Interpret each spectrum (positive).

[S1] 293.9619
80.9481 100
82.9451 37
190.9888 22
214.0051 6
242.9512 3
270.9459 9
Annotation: Likely inorganic or metal-containing ion. Observed at 0.6 min.

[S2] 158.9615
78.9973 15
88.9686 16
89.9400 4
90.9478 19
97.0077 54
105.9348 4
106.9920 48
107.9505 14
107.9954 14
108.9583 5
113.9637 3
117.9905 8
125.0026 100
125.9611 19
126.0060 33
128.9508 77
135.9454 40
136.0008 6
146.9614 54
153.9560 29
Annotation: Likely iron adduct ion: FeC3H5NO3+. Observed at 0.5 min.

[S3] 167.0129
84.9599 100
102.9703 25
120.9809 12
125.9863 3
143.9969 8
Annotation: Likely inorganic or metal-containing ion. Observed at 0.5 min.

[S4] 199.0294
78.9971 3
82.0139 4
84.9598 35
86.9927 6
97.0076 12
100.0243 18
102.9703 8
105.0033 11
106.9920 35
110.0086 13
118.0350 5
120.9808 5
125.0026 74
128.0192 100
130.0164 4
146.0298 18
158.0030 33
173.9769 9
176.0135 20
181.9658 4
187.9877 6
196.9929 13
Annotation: Likely calcium adduct ion: CaC8H7N4+. A better scan would help confirm this. Observed at 0.6 min.

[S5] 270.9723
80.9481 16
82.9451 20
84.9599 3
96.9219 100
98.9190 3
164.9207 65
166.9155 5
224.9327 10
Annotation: Likely inorganic or metal-containing ion. Observed at 0.6 min.

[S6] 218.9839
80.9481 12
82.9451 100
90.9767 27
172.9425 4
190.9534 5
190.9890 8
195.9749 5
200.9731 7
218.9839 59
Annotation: Likely inorganic or metal-containing ion. Observed at 0.6 min.

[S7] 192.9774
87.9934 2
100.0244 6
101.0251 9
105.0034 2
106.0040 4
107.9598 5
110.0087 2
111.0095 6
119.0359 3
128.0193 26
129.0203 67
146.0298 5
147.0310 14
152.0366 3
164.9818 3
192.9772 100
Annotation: Likely calcium adduct ion: CaC3H4N3O3Na+. A better scan would help confirm this. Observed at 0.6 min.

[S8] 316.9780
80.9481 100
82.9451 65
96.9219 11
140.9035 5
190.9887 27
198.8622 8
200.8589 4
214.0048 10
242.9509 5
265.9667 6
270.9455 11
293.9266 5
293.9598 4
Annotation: Likely inorganic or metal-containing ion. Observed at 0.6 min.

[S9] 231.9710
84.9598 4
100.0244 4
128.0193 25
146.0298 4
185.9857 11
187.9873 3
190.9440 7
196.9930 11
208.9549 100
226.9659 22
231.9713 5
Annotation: Likely inorganic or metal-containing ion. Observed at 0.6 min.

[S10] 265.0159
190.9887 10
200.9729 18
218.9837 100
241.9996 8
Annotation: Likely metal adduct ion. Observed at 0.6 min.

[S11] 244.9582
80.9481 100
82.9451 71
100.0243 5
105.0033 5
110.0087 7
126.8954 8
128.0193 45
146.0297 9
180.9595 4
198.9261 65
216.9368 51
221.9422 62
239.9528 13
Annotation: Likely inorganic or metal-containing ion. Observed at 0.6 min.

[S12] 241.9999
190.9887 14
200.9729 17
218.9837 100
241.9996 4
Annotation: Likely inorganic or metal-containing ion. Observed at 0.6 min.

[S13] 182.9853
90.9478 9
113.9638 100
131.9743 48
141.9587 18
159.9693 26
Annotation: Likely inorganic or metal-containing ion. Observed at 0.5 min.

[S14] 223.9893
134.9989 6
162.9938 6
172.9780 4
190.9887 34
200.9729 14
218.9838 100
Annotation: Likely metal adduct ion. Observed at 0.6 min.

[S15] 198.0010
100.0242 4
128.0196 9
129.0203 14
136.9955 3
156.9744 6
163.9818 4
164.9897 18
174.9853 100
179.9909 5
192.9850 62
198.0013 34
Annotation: Likely calcium adduct ion: CaC5H8N3OS+. Observed at 0.6 min.

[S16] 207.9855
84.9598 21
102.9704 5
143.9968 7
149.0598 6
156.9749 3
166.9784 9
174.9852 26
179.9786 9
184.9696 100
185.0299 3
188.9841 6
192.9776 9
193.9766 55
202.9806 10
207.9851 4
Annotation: Likely inorganic or metal-containing ion. Observed at 0.6 min.

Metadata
Source given for the study: environmental samples
Acquired on: Q Exactive
Study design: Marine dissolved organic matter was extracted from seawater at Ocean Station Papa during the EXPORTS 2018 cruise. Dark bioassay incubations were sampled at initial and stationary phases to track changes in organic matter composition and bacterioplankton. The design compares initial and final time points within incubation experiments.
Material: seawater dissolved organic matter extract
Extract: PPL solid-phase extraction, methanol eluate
Setting: dark incubation experiment
Time: initial
Title: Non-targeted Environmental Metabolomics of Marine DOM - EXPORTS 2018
